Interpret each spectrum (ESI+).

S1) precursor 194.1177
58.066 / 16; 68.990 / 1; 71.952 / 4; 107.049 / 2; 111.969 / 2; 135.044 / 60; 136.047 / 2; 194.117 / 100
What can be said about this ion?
Tentatively (4-carboxyphenyl)methyl-trimethylazanium, C[N+](C)(C)Cc1ccc(C(=O)O)cc1 (C11H16NO2, [M]+). RT = 2.0 min.
Chance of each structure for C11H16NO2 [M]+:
- (4-carboxyphenyl)methyl-trimethylazanium, C[N+](C)(C)Cc1ccc(C(=O)O)cc1 0.58
- (3-carboxyphenyl)methyl-trimethylazanium, C[N+](C)(C)Cc1cccc(C(=O)O)c1 0.06
- not listed 0.36
Peak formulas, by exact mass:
- 58.066 C3H8N+
- 135.044 C8H7O2+ (loss of C3H9N)
- 194.117 precursor

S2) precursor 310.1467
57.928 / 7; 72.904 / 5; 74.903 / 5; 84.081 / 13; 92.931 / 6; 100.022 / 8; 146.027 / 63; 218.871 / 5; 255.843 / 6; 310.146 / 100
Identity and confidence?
Ion formula probably C16H24NO3S+. A better scan would help confirm this. RT = 2.1 min.
Chance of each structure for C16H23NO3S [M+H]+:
- CCC(C)(C)c1ccc(OCC2NC(C(=O)O)CS2)cc1 0.17
- Cc1ccc(C(C)(C)C)c(OCC2NC(C(=O)O)CS2)c1 0.04
- not listed 0.79
Peak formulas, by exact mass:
- 84.081 C5H10N+
- 100.022 C4H6NS+
- 146.027 C5H8NO2S+
- 310.146 precursor

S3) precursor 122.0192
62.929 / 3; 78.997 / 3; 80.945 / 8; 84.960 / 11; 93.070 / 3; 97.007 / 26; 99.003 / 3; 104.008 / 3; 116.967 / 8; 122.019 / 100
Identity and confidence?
Precursor loses H2O to 104.008. No confident formula. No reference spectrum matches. RT = 2.1 min

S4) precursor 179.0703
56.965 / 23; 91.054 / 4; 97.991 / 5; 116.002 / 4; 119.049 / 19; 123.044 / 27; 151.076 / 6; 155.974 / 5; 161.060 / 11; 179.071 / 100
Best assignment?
Ion C10H11O3+, likely [M+H]+ of C10H10O3; structure open. RT = 2.2 min.
Chance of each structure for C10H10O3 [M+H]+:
- 5,6-dihydroxy-2-methyl-2,3-dihydroinden-1-one, CC1Cc2cc(O)c(O)cc2C1=O 0.09
- Coniferyl aldehyde, COc1cc(C=CC=O)ccc1O 0.05
- not listed 0.86
Peak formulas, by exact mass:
- 91.054 C7H7+ (loss of C3H4O3)
- 119.049 C8H7O+ (loss of C2H4O2)
- 123.044 C7H7O2+ (loss of C3H4O)
- 151.076 C9H11O2+ (loss of CO)
- 161.060 C10H9O2+ (loss of H2O)
- 179.071 precursor

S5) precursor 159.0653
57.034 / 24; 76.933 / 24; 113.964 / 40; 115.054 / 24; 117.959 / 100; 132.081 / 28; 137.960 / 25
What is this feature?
Likely inorganic or metal-containing ion. A better scan would help confirm this. RT = 2.2 min

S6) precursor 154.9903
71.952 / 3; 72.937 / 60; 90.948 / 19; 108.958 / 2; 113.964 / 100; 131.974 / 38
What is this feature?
Likely inorganic or metal-containing ion. RT = 2.2 min

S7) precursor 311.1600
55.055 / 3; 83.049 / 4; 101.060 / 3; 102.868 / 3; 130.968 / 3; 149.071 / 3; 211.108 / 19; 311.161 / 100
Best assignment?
Ion formula probably C15H23N2O5+. A better scan would help confirm this. RT = 2.3 min.
Peak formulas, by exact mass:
- 55.055 C4H7+
- 83.049 C5H7O+
- 101.060 C5H9O2+
- 149.071 C8H9N2O+
- 211.108 C10H15N2O3+
- 311.161 precursor

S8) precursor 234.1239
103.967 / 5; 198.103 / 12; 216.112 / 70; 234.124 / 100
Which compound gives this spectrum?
Ion C12H16N3O2+, likely [M+H]+ of C12H15N3O2; structure open. RT = 2.3 min.
Peak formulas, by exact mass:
- 198.103 C12H12N3+ (loss of 2 H2O)
- 216.112 C12H14N3O+ (loss of H2O)
- 234.124 precursor

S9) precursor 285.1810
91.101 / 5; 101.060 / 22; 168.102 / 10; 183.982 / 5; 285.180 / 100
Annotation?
Ion C14H25N2O4+, likely [M+H]+ of C14H24N2O4; structure open. A better scan would help confirm this. RT = 2.3 min.
Peak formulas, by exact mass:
- 101.060 C5H9O2+
- 168.102 C9H14NO2+
- 285.180 precursor

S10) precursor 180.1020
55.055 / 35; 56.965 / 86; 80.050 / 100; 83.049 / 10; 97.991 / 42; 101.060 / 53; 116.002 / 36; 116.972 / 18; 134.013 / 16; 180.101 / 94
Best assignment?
Ion formula C10H14NO2+; adduct and structure open. A better scan would help confirm this. RT = 2.3 min.
Chance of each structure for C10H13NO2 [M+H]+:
- 3-methyl-3-pyridin-3-ylbutanoic acid, CC(C)(CC(=O)O)c1cccnc1 0.10
- carboxybutylpyridinium, O=C([O-])CCCC[n+]1ccccc1 0.03
- not listed 0.87
Peak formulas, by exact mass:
- 55.055 C4H7+
- 80.050 C5H6N+
- 83.049 C5H7O+ (loss of C5H7NO)
- 101.060 C5H9O2+ (loss of C5H5N)
- 180.101 precursor

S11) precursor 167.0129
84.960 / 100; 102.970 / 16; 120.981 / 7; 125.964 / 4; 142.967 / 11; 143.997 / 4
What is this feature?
Likely inorganic or metal-containing ion. RT = 2.3 min

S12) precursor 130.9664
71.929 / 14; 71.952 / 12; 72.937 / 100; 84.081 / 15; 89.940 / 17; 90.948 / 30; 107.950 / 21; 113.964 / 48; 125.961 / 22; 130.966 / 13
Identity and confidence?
Likely inorganic or metal-containing ion. RT = 2.4 min

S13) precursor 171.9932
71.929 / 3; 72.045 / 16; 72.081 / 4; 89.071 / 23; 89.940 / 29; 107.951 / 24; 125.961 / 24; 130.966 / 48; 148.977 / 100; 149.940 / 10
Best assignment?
Likely inorganic or metal-containing ion. RT = 2.5 min

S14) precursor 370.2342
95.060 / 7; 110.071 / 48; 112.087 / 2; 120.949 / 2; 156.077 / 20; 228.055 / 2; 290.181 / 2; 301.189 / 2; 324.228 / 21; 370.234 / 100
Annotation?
Ion formula probably C18H32N3O5+. Likely class: Carboxylic acids and derivatives. RT = 2.6 min.
Peak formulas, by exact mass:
- 95.060 C5H7N2+
- 110.071 C5H8N3+
- 112.087 C5H10N3+
- 156.077 C6H10N3O2+
- 324.228 C17H30N3O3+ (loss of CH2O2)
- 370.234 precursor

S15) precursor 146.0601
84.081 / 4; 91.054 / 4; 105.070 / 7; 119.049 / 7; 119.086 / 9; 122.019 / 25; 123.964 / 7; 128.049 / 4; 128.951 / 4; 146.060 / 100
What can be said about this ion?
Ion formula C9H8NO+; adduct and structure open. RT = 2.6 min

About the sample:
Organism: Rattus norvegicus
MS platform: Q Exactive
Run details: extract: 50% MeOH; setting: site NY; method: C18 reverse phase, positive mode, Q Exactive; material: cecum
Title: CMI - SEED - Cecum Metabolomics
Accession: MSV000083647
